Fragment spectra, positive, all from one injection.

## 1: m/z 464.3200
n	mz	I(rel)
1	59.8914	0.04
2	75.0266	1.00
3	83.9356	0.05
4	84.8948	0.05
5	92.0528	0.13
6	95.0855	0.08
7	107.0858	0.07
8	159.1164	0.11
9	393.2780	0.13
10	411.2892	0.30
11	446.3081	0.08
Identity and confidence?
Formula candidates: C27H46NO3S+ 0.26. By mass alone: 159.1164 C12H15+, 107.0858 C8H11+, 95.0855 C7H11+. Retention time: 4.9 min.

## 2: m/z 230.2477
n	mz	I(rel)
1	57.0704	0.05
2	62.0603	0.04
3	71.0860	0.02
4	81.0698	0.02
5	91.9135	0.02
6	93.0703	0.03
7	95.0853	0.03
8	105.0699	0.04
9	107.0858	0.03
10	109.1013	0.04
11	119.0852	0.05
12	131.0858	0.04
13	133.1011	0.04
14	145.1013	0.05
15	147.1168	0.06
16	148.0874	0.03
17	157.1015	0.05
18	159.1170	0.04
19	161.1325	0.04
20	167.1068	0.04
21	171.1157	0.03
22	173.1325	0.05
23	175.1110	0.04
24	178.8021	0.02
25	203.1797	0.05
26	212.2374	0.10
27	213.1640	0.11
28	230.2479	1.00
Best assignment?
Tentative composition C14H32NO+. Retention time: 5.0 min.

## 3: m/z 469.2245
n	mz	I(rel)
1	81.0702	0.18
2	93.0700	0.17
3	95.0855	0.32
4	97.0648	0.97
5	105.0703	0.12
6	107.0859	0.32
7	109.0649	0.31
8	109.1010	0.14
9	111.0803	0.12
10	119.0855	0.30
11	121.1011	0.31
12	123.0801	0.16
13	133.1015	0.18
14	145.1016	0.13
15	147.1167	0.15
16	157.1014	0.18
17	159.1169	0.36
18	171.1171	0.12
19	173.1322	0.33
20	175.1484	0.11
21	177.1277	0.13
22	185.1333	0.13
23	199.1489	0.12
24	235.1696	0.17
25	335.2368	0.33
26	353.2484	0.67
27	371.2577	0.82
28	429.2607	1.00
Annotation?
C24H37O7S+; most likely C24H36O7S as [M+H]+. No structure assigned. Class: Steroids and steroid derivatives. (p = 0.86). Retention time: 4.6 min.
Assigned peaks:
  m/z 371.2577 C24H35O3+ (loss of H2O4S)
  m/z 235.1696 C15H23O2+
  m/z 199.1489 C15H19+
  m/z 185.1333 C14H17+
  m/z 177.1277 C12H17O+
  m/z 175.1484 C13H19+
  m/z 173.1322 C13H17+
  m/z 171.1171 C13H15+
  m/z 159.1169 C12H15+
  m/z 157.1014 C12H13+
  m/z 147.1167 C11H15+
  m/z 145.1016 C11H13+
  m/z 133.1015 C10H13+
  m/z 123.0801 C8H11O+
  m/z 121.1011 C9H13+
  m/z 119.0855 C9H11+
  m/z 111.0803 C7H11O+
  m/z 109.1010 C8H13+
  m/z 109.0649 C7H9O+
  m/z 107.0859 C8H11+
  m/z 105.0703 C8H9+
  m/z 97.0648 C6H9O+
  m/z 95.0855 C7H11+
  m/z 93.0700 C7H9+
  m/z 81.0702 C6H9+

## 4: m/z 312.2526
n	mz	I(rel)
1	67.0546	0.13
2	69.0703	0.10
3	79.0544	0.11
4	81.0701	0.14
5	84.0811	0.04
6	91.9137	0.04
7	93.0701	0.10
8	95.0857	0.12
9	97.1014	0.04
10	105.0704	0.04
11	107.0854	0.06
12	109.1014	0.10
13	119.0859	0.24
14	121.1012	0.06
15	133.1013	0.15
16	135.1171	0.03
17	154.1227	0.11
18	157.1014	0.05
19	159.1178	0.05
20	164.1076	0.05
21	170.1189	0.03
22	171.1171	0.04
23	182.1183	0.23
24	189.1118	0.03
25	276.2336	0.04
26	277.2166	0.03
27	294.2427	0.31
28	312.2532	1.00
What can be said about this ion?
Tentative composition C18H34NO3+. (p = 0.74). Retention time: 4.4 min.
Assigned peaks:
  m/z 312.2532 C18H34NO3+ precursor
  m/z 294.2427 C18H32NO2+ (loss of H2O)
  m/z 277.2166 C18H29O2+ (loss of H2O + NH3)
  m/z 182.1183 C10H16NO2+
  m/z 171.1171 C13H15+
  m/z 164.1076 C10H14NO+
  m/z 159.1178 C12H15+
  m/z 157.1014 C12H13+
  m/z 154.1227 C9H16NO+
  m/z 135.1171 C10H15+
  m/z 133.1013 C10H13+
  m/z 121.1012 C9H13+
  m/z 119.0859 C9H11+
  m/z 109.1014 C8H13+
  m/z 107.0854 C8H11+
  m/z 105.0704 C8H9+
  m/z 97.1014 C7H13+
  m/z 95.0857 C7H11+
  m/z 93.0701 C7H9+
  m/z 84.0811 C5H10N+
  m/z 81.0701 C6H9+
  m/z 79.0544 C6H7+
  m/z 69.0703 C5H9+
  m/z 67.0546 C5H7+

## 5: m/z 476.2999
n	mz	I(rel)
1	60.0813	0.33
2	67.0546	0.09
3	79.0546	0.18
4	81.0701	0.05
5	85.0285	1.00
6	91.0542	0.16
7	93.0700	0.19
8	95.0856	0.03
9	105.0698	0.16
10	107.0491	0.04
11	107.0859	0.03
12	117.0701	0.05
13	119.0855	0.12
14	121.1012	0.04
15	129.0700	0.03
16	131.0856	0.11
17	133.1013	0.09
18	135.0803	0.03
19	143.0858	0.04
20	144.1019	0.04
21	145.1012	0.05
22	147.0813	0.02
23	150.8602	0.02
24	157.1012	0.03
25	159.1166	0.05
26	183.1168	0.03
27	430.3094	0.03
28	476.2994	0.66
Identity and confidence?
Tentatively the lipid CAR 20:6;O2 (C27H41NO6, [M+H]+). (p = 0.71). Retention time: 4.9 min.
Assigned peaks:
  m/z 476.2994 C27H42NO6+ precursor
  m/z 159.1166 C12H15+
  m/z 145.1012 C11H13+
  m/z 144.1019 C7H14NO2+
  m/z 133.1013 C10H13+
  m/z 131.0856 C10H11+
  m/z 119.0855 C9H11+
  m/z 117.0701 C9H9+
  m/z 105.0698 C8H9+
  m/z 93.0700 C7H9+
  m/z 91.0542 C7H7+
  m/z 85.0285 C4H5O2+
  m/z 81.0701 C6H9+
  m/z 79.0546 C6H7+
  m/z 67.0546 C5H7+
  m/z 60.0813 C3H10N+

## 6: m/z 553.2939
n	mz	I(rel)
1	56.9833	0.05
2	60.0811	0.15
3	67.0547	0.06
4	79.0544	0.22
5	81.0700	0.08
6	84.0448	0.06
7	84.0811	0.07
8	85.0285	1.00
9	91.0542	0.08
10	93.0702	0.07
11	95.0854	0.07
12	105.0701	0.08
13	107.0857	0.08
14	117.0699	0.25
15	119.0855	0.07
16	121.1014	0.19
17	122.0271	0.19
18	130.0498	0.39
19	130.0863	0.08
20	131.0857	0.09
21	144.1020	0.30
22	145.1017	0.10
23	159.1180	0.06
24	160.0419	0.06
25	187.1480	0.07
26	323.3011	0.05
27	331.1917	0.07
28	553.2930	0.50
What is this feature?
Formula candidates: C28H45N2O7S+ 0.64. Assuming C28H45N2O7S+: assigned ions: 331.1917 C20H27O4+, 187.1480 C14H19+, 160.0419 C6H10NO2S+, 145.1017 C11H13+, 144.1020 C7H14NO2+, 131.0857 C10H11+, 130.0863 C6H12NO2+, 130.0498 C5H8NO3+, 122.0271 C3H8NO2S+, 121.1014 C9H13+, 119.0855 C9H11+, 117.0699 C9H9+, 107.0857 C8H11+, 105.0701 C8H9+, 95.0854 C7H11+, 93.0702 C7H9+, 91.0542 C7H7+, 85.0285 C4H5O2+, 84.0811 C5H10N+, 84.0448 C4H6NO+, 81.0700 C6H9+, 79.0544 C6H7+, 67.0547 C5H7+, 60.0811 C3H10N+. Retention time: 4.6 min.

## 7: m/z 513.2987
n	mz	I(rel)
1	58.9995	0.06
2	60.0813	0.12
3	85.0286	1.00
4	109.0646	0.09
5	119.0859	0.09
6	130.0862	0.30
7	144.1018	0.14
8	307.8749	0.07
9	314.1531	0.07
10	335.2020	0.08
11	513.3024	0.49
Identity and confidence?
By mass alone: 144.1018 C7H14NO2+, 130.0862 C6H12NO2+, 119.0859 C9H11+, 109.0646 C7H9O+, 85.0286 C4H5O2+, 60.0813 C3H10N+. Often a marker: 85.0286 (the acylcarnitine marker); isomers are possible. Retention time: 4.4 min.

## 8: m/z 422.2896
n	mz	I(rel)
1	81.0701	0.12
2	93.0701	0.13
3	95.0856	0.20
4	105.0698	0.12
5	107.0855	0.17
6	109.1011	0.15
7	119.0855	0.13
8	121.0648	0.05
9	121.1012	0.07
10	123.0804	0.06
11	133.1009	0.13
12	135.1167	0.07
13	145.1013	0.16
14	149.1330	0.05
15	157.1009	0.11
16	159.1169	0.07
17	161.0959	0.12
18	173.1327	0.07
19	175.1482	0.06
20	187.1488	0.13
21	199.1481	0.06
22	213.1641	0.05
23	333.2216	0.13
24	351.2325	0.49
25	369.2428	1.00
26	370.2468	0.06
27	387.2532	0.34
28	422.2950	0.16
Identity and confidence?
Composition C24H40NO5+; not identified further. Class: Steroids and steroid derivatives. A better scan would help confirm this. (p = 0.98). Retention time: 4.6 min.
Assigned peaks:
  m/z 422.2950 C24H40NO5+ precursor
  m/z 387.2532 C24H35O4+ (loss of H2O + NH3)
  m/z 369.2428 C24H33O3+ (loss of 2 H2O + NH3)
  m/z 351.2325 C24H31O2+ (loss of H9NO3)
  m/z 333.2216 C24H29O+ (loss of H11NO4)
  m/z 213.1641 C16H21+
  m/z 199.1481 C15H19+
  m/z 187.1488 C14H19+
  m/z 175.1482 C13H19+
  m/z 173.1327 C13H17+
  m/z 161.0959 C11H13O+
  m/z 159.1169 C12H15+
  m/z 157.1009 C12H13+
  m/z 149.1330 C11H17+
  m/z 145.1013 C11H13+
  m/z 135.1167 C10H15+
  m/z 133.1009 C10H13+
  m/z 123.0804 C8H11O+
  m/z 121.1012 C9H13+
  m/z 121.0648 C8H9O+
  m/z 119.0855 C9H11+
  m/z 109.1011 C8H13+
  m/z 107.0855 C8H11+
  m/z 105.0698 C8H9+
  m/z 95.0856 C7H11+
  m/z 93.0701 C7H9+
  m/z 81.0701 C6H9+

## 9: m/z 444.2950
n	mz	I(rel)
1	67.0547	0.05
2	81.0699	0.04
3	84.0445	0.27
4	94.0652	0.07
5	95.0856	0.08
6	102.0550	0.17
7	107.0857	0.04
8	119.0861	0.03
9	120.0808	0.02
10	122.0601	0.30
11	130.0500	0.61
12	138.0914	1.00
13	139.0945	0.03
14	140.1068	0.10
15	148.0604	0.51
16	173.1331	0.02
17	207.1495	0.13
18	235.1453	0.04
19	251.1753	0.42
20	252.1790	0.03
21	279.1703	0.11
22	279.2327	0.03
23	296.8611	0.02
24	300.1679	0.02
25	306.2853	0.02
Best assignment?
Tentatively 2-(17-carboxyheptadecanoylamino)pentanedioic acid, O=C(O)CCCCCCCCCCCCCCCCC(=O)NC(CCC(=O)O)C(=O)O or a related isomer (C23H41NO7, [M+H]+). Class: Carboxylic acids and derivatives. (p = 0.52). Retention time: 4.7 min.
Ranked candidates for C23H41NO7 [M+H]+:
  2-(17-carboxyheptadecanoylamino)pentanedioic acid, O=C(O)CCCCCCCCCCCCCCCCC(=O)NC(CCC(=O)O)C(=O)O 14%
  O=C(O)CCC(NC(=O)CCCCCCCC1OC1CCCCCCCCO)C(=O)O (in silico) 5%
  none of these 81%
Assigned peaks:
  m/z 148.0604 C5H10NO4+
  m/z 140.1068 C8H14NO+
  m/z 138.0914 C8H12NO+
  m/z 130.0500 C5H8NO3+
  m/z 122.0601 C7H8NO+
  m/z 102.0550 C4H8NO2+
  m/z 95.0856 C7H11+
  m/z 94.0652 C6H8N+
  m/z 84.0445 C4H6NO+
  m/z 81.0699 C6H9+
  m/z 67.0547 C5H7+

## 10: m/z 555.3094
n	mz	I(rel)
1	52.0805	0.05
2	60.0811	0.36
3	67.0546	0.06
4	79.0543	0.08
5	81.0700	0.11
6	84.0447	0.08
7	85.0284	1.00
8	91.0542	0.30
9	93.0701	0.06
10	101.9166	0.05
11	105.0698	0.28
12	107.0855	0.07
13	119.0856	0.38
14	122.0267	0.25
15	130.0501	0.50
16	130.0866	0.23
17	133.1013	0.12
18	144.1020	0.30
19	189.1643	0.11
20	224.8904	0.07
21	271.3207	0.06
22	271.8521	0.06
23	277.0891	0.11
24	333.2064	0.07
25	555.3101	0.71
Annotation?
Formula candidates: C28H47N2O7S+ 0.61. Assuming C28H47N2O7S+: fragment formulas: 333.2064 C20H29O4+, 277.0891 C15H17O3S+, 189.1643 C14H21+, 144.1020 C7H14NO2+, 133.1013 C10H13+, 130.0866 C6H12NO2+, 130.0501 C5H8NO3+, 122.0267 C3H8NO2S+, 119.0856 C9H11+, 107.0855 C8H11+, 105.0698 C8H9+, 93.0701 C7H9+, 91.0542 C7H7+, 85.0284 C4H5O2+, 84.0447 C4H6NO+, 81.0700 C6H9+, 79.0543 C6H7+, 67.0546 C5H7+, 60.0811 C3H10N+. Retention time: 4.9 min.

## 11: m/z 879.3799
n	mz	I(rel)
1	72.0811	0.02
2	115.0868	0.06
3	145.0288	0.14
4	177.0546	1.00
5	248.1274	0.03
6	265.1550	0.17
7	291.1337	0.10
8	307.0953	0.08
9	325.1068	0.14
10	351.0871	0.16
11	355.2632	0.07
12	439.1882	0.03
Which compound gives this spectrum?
Tentative composition C48H55N4O12+. (p = 0.89). Retention time: 4.4 min.
Assigned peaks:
  m/z 355.2632 C24H35O2+
  m/z 325.1068 C19H17O5+
  m/z 291.1337 C15H19N2O4+
  m/z 265.1550 C14H21N2O3+
  m/z 177.0546 C10H9O3+
  m/z 145.0288 C9H5O2+
  m/z 115.0868 C5H11N2O+

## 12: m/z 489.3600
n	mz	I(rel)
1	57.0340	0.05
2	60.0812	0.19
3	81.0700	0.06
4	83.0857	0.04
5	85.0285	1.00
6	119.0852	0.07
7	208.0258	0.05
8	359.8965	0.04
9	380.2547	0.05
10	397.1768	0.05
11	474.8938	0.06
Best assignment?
Formula candidates: C29H50N2O2P+ 0.11. By mass alone: 119.0852 C9H11+, 85.0285 C4H5O2+, 81.0700 C6H9+, 60.0812 C3H10N+. Often a marker: 85.0285 (the acylcarnitine marker); isomers are possible. Retention time: 4.8 min.

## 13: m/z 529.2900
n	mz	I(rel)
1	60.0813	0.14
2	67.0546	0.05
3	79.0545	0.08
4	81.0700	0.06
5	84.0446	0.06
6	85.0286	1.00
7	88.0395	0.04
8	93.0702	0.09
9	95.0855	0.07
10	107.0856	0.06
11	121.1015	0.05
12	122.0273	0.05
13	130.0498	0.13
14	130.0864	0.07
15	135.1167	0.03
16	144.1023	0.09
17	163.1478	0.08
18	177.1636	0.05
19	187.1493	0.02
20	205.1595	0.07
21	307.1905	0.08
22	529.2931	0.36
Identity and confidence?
Formula candidates: C29H41N2O7+ 0.62. Assuming C29H41N2O7+: fragments: 307.1905 C18H27O4+, 205.1595 C14H21O+, 177.1636 C13H21+, 163.1478 C12H19+, 144.1023 C7H14NO2+, 130.0864 C6H12NO2+, 130.0498 C5H8NO3+, 121.1015 C9H13+, 107.0856 C8H11+, 95.0855 C7H11+, 93.0702 C7H9+, 88.0395 C3H6NO2+, 85.0286 C4H5O2+, 84.0446 C4H6NO+, 81.0700 C6H9+, 79.0545 C6H7+, 67.0546 C5H7+, 60.0813 C3H10N+. Retention time: 4.7 min.

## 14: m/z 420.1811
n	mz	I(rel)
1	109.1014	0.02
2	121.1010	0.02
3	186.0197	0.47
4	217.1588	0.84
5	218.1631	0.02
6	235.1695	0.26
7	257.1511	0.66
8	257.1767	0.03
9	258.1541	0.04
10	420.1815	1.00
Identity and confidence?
C20H31NNaO5S+; most likely C20H31NO5S as [M+Na]+. No structure assigned. (p = 0.75). Retention time: 4.9 min.
Assigned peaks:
  m/z 420.1815 C20H31NNaO5S+ precursor
  m/z 257.1511 C15H22NaO2+
  m/z 235.1695 C15H23O2+
  m/z 217.1588 C15H21O+
  m/z 186.0197 C5H9NNaO3S+

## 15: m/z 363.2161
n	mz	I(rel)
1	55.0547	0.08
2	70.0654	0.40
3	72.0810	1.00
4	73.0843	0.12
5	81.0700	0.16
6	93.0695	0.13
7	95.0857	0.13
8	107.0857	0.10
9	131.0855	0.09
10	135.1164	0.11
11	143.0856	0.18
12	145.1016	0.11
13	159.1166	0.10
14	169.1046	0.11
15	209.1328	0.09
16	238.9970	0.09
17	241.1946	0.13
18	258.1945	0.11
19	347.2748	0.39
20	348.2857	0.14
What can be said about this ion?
By mass alone: 159.1166 C12H15+, 145.1016 C11H13+, 143.0856 C11H11+, 135.1164 C10H15+, 131.0855 C10H11+, 107.0857 C8H11+, 95.0857 C7H11+, 93.0695 C7H9+, 81.0700 C6H9+, 72.0810 C4H10N+, 70.0654 C4H8N+, 55.0547 C4H7+. Often a marker: 70.0654 (proline immonium); isomers are possible. Retention time: 4.7 min.

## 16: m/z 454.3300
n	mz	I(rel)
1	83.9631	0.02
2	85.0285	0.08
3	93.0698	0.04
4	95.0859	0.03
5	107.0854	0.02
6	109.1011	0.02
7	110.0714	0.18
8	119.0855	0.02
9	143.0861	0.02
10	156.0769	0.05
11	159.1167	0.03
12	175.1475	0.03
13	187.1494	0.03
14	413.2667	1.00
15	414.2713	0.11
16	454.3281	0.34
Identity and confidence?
By mass alone: 110.0714 C5H8N3+, 85.0285 C4H5O2+. Often a marker: 110.0714 (histidine immonium); isomers are possible. Retention time: 4.3 min.

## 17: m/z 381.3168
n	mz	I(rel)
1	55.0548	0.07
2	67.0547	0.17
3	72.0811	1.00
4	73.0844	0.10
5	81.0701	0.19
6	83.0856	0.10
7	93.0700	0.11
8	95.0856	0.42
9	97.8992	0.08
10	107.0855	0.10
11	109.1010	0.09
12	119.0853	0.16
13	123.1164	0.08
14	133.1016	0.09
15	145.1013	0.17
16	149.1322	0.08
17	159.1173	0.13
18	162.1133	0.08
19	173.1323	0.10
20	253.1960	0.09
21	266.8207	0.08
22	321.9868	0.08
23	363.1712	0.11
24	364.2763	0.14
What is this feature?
By mass alone: 173.1323 C13H17+, 159.1173 C12H15+, 149.1322 C11H17+, 145.1013 C11H13+, 133.1016 C10H13+, 123.1164 C9H15+, 119.0853 C9H11+, 109.1010 C8H13+, 107.0855 C8H11+, 95.0856 C7H11+, 93.0700 C7H9+, 83.0856 C6H11+, 81.0701 C6H9+, 72.0811 C4H10N+, 67.0547 C5H7+, 55.0548 C4H7+. Retention time: 4.5 min.

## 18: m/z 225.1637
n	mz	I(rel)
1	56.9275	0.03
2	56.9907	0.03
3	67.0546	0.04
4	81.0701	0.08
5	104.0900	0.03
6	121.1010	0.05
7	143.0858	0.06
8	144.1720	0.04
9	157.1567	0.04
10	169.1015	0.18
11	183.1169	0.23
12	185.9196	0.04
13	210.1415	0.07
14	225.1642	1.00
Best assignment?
Tentative composition C17H21+. (p = 0.77). Retention time: 4.4 min.
Assigned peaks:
  m/z 225.1642 C17H21+ precursor
  m/z 183.1169 C14H15+ (loss of C3H6)
  m/z 169.1015 C13H13+ (loss of C4H8)
  m/z 143.0858 C11H11+ (loss of C6H10)
  m/z 121.1010 C9H13+
  m/z 81.0701 C6H9+
  m/z 67.0546 C5H7+

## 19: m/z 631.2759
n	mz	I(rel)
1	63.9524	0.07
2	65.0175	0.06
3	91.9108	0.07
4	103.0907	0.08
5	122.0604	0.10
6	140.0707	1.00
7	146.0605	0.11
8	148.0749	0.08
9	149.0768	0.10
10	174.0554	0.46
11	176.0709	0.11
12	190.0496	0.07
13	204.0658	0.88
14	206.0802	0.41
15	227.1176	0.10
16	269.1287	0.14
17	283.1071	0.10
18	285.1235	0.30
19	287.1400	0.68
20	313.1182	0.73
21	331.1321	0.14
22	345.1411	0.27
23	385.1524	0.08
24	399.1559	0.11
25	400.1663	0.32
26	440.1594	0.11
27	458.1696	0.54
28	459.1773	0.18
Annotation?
Tentatively C=CC1=C(C)C(=Cc2[nH]c(C3c4[nH]c(CC5NC(=O)C(C)=C5CCO)c(C)c4C(=O)C3C(=O)OC)c(CCC(=O)O)c2C)NC1=O (C34H38N4O8, [M+H]+). Class: Tetrapyrroles and derivatives. (p = 0.54). Retention time: 4.4 min.
Ranked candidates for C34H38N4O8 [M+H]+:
  C=CC1=C(C)C(=Cc2[nH]c(C3c4[nH]c(CC5NC(=O)C(C)=C5CCO)c(C)c4C(=O)C3C(=O)OC)c(CCC(=O)O)c2C)NC1=O 54%
  C=CC1=C(C)C(c2[nH]c(C3c4[nH]c(Cc5[nH]c(C=O)c(C)c5CCO)c(C)c4C(=O)C3C(=O)OC)c(CCC(=O)O)c2C)NC1=O 3%
  none of these 43%
Assigned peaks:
  m/z 459.1773 C23H27N2O8+
  m/z 458.1696 C26H24N3O5+
  m/z 440.1594 C26H22N3O4+
  m/z 400.1663 C24H22N3O3+
  m/z 399.1559 C21H23N2O6+
  m/z 345.1411 C13H21N4O7+
  m/z 331.1321 C22H19O3+
  m/z 313.1182 C17H17N2O4+
  m/z 287.1400 C16H19N2O3+
  m/z 285.1235 C16H17N2O3+
  m/z 283.1071 C16H15N2O3+
  m/z 269.1287 C16H17N2O2+
  m/z 227.1176 C14H15N2O+
  m/z 206.0802 C9H10N4O2+•
  m/z 204.0658 C11H10NO3+
  m/z 190.0496 C10H8NO3+
  m/z 176.0709 C10H10NO2+
  m/z 174.0554 C10H8NO2+
  m/z 148.0749 C9H10NO+
  m/z 146.0605 C9H8NO+
  m/z 140.0707 C7H10NO2+
  m/z 122.0604 C7H8NO+

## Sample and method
Organism or sample type: Mus musculus
Mass spectrometer: Q Exactive
Material: feces
Strain: C57BL/6N
Social defeat: SD
Latitude and longitude as deposited: 40.10 N, 107.25 W
Time: day 62
Setting: normal light:dark cycle
Method: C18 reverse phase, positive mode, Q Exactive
Treatment: vehicle (borate-buffered saline)
Title: ONR Primary - Stool
MassIVE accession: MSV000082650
